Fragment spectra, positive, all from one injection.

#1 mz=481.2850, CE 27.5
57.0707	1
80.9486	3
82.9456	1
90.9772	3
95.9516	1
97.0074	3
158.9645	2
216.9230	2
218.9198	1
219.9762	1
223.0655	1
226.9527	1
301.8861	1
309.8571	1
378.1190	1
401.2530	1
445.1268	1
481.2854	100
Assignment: Best ion formula, uncertain: C28H43NaO3P+. This ion alone may not settle the call. tR 6.1 min.

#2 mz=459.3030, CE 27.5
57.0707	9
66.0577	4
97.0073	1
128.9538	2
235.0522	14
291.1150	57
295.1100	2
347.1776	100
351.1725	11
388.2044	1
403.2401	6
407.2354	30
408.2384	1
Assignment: [M+H]+ of C28H43O3P; best candidate, uncertain: bis(2,4-ditert-butylphenyl) hydrogen phosphite, CC(C)(C)c1ccc(OP(O)Oc2ccc(C(C)(C)C)cc2C(C)(C)C)c(C(C)(C)C)c1. Class: Benzene and substituted derivatives. (p = 0.60). tR 6.1 min.
Chance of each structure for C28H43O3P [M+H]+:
bis(2,4-ditert-butylphenyl) hydrogen phosphite, CC(C)(C)c1ccc(OP(O)Oc2ccc(C(C)(C)C)cc2C(C)(C)C)c(C(C)(C)C)c1: 60%
not listed: 40%
Peak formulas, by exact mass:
57.0707 = C4H9+
235.0522 = C12H12O3P+
291.1150 = C16H20O3P+
347.1776 = C20H28O3P+
403.2401 = C24H36O3P+ (C4H8 lost)

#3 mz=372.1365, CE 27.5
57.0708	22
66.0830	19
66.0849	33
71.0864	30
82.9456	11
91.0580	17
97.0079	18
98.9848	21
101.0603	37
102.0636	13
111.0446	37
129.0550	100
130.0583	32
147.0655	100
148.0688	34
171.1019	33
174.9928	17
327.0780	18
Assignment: Fragments with one fitting formula: 171.1019 C9H15O3+, 147.0655 C6H11O4+, 129.0550 C6H9O3+, 111.0446 C6H7O2+, 101.0603 C5H9O2+. Ranked ion formulas (unconfirmed): C20H23NO4P+ 0.33. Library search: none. The spectrum may be mixed. tR 6.1 min.

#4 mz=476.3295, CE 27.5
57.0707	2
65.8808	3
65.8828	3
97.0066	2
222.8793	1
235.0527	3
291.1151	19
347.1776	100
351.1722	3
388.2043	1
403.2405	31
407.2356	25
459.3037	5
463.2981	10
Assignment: [M+NH4]+ of C28H43O3P; best candidate, uncertain: bis(2,4-ditert-butylphenyl) hydrogen phosphite, CC(C)(C)c1ccc(OP(O)Oc2ccc(C(C)(C)C)cc2C(C)(C)C)c(C(C)(C)C)c1. Class: Benzene and substituted derivatives. (p = 0.57). tR 6.1 min.
Chance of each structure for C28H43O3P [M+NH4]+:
bis(2,4-ditert-butylphenyl) hydrogen phosphite, CC(C)(C)c1ccc(OP(O)Oc2ccc(C(C)(C)C)cc2C(C)(C)C)c(C(C)(C)C)c1: 57%
not listed: 43%
Peak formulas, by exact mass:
291.1151 = C16H20O3P+
347.1776 = C20H28O3P+
403.2405 = C24H36O3P+ (C4H11N lost)
459.3037 = C28H44O3P+ (NH3 lost)

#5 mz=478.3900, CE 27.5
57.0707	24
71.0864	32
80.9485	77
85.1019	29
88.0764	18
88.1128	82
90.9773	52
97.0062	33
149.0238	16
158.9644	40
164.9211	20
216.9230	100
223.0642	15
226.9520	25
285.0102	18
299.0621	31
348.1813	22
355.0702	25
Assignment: Best ion formula, uncertain: C29H52NO4+. This scan alone may not settle the call. Much of the strong signal is not assigned to this ion. The spectrum may be mixed. tR 6.4 min.

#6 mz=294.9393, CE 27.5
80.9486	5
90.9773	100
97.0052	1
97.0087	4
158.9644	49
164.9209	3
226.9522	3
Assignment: Likely inorganic or metal-containing ion. (p = 0.80). tR 6.2 min.

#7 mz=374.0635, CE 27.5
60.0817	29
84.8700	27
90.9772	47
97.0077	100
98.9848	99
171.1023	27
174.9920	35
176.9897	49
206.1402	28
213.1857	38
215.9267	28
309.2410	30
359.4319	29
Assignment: Likely inorganic or metal-containing ion. This scan alone may not settle the call. (p = 0.78). tR 6.3 min.

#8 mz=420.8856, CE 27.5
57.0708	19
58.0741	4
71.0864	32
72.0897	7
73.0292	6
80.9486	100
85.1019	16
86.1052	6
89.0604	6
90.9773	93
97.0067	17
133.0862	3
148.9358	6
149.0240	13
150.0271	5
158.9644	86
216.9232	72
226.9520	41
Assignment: Likely inorganic or metal-containing ion. (p = 0.80). tR 6.3 min.

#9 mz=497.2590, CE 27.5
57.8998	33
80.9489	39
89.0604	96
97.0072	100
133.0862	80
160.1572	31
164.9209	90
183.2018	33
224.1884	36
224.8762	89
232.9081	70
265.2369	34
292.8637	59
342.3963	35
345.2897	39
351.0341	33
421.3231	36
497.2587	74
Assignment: Best ion formula, uncertain: C28H43KO3P+. This ion alone may not settle the call. Much of the strong signal is not assigned to this ion. tR 6.3 min.

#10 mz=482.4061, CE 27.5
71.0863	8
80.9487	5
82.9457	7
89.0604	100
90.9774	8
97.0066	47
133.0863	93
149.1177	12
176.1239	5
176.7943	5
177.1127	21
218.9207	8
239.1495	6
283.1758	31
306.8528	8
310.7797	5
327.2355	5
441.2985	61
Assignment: Ion C25H56NO7+, likely [M+NH4]+ of C25H52O7; structure open. Class: Organooxygen compounds. (p = 0.87) The spectrum may be mixed. tR 6.3 min.
Chance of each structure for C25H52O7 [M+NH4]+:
CCCCCCCCCCCCCOCCOCCOCCOCCOCCOCCO: 27%
CCCCCCCCCCCC(C)OCCOCCOCCOCCOCCOCCO (in silico): 8%
not listed: 65%
Peak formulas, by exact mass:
71.0863 = C5H11+
149.1177 = C7H17O3+
239.1495 = C10H23O6+
283.1758 = C12H27O7+

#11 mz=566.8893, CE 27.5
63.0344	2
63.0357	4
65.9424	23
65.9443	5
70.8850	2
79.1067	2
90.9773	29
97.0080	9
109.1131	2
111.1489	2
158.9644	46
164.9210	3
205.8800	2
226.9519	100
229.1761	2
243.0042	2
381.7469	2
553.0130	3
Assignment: Likely inorganic or metal-containing ion. (p = 0.80). tR 6.1 min.

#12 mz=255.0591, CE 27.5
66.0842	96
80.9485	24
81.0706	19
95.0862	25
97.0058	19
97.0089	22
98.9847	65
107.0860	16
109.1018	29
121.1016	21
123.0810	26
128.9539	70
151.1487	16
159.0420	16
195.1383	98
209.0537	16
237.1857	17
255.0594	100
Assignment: Precursor loses CH2O2 to 209.0537. Formula: undetermined. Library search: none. tR 6.4 min.

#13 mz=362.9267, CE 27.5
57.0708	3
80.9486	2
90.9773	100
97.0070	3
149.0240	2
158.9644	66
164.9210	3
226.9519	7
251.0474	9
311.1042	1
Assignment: Probably not a sample metabolite as such: salt cluster ion, C5H5O10Na6+. (p = 0.94). tR 6.2 min.

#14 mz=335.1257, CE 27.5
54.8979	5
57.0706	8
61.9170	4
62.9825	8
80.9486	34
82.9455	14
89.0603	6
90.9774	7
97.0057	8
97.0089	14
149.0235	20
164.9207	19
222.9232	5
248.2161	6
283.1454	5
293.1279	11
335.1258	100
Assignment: The ion is C19H20NaO4+. This ion alone may not settle the call. tR 6.4 min.

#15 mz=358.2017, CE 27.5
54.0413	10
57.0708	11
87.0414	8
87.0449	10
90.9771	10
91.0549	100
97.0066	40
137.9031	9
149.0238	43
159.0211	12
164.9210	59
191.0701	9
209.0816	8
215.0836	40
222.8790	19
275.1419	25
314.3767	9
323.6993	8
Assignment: Best ion formula, uncertain: C21H28NO4+. The call may need more than this one scan. Much of the strong signal is not assigned to this ion. tR 6.3 min.

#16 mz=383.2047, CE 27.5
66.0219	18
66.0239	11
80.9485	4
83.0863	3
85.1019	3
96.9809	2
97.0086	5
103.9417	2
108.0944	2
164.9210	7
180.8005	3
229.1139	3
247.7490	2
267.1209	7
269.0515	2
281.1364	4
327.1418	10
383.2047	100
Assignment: Best ion formula, uncertain: C18H32NaO7+. tR 6.4 min.

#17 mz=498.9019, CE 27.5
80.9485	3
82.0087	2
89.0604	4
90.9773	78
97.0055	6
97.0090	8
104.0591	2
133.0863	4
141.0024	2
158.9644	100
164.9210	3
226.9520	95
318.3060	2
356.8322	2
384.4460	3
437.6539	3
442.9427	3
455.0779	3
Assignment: Probably not a sample metabolite as such: salt cluster ion, C7H3O10F6Na6+. (p = 0.96). tR 6.1 min.

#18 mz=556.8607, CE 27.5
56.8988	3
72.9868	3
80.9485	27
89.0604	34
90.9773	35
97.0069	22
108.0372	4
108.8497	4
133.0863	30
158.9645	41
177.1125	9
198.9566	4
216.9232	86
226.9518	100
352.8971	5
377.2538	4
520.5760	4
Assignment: Likely inorganic or metal-containing ion. (p = 0.80). tR 6.2 min.

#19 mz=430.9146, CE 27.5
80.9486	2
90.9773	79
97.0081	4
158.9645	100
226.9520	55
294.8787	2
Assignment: Probably not a sample metabolite as such: salt cluster ion, C6H6O12Na7+. (p = 0.84). tR 6.3 min.

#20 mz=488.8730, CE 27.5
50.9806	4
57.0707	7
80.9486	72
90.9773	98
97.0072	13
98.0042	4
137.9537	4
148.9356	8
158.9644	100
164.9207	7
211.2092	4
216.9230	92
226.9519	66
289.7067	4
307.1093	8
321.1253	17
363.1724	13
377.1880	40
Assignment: Likely inorganic or metal-containing ion. (p = 0.80). tR 6.2 min.

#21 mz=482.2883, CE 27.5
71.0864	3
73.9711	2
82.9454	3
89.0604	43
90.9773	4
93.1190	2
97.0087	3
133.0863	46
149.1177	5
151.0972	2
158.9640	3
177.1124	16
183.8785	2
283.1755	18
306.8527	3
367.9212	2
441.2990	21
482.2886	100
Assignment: Fragments with one fitting formula: 151.0972 C6H15O4+, 149.1177 C7H17O3+, 133.0863 C6H13O3+. Formula: undetermined. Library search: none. The spectrum may be mixed. tR 6.1 min.

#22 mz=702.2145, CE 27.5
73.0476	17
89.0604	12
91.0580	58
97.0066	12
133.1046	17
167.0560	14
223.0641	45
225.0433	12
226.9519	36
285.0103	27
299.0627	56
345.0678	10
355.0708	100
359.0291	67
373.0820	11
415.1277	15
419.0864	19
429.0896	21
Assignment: Likely siloxane background ion. (p = 0.95). tR 6.1 min.

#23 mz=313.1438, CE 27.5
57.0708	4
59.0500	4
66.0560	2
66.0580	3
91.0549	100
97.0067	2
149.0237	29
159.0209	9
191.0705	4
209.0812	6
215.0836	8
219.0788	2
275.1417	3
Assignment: [M+H]+ of C19H20O4; probably Benzyl butyl phthalate, CCCCOC(=O)c1ccccc1C(=O)OCc1ccccc1 or a near isomer. Class: Benzene and substituted derivatives. (p = 0.83). tR 6.3 min.
Chance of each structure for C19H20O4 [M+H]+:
Benzyl butyl phthalate, CCCCOC(=O)c1ccccc1C(=O)OCc1ccccc1: 83%
not listed: 17%
Peak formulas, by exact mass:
59.0500 = C3H7O+
91.0549 = C7H7+
149.0237 = C8H5O3+
191.0705 = C11H11O3+
209.0812 = C11H13O4+

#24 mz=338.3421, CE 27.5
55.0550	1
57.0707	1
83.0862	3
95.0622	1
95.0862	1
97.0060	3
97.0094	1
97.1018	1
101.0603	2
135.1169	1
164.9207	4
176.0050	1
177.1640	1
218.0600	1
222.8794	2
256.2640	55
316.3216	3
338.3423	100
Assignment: Ion C22H44NO+, likely [M+H]+ of C22H43NO; structure open. (p = 0.72). tR 6.1 min.
Chance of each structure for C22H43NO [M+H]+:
N-cyclohexylhexadecanamide, CCCCCCCCCCCCCCCC(=O)NC1CCCCC1: 11%
not listed: 89%
Peak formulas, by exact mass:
83.0862 = C6H11+
256.2640 = C16H34NO+ (C6H10 lost)
338.3423 = precursor

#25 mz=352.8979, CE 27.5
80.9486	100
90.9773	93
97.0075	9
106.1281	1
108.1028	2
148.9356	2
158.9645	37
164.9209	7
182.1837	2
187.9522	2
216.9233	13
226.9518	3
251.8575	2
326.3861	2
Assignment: Likely inorganic or metal-containing ion. (p = 0.80). tR 6.2 min.

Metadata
Organism or sample type: Homo sapiens
MS platform: Thermo Q Exactive Orbitrap
Study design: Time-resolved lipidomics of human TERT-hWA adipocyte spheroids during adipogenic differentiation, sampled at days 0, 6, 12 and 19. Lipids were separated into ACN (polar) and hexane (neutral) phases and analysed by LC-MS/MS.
Treatment: adipogenic differentiation cocktail
Extract: hexane phase
Strain: TERT-hWA
Method: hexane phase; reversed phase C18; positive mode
Material: Adipocyte spheroids
Time: day 0
Data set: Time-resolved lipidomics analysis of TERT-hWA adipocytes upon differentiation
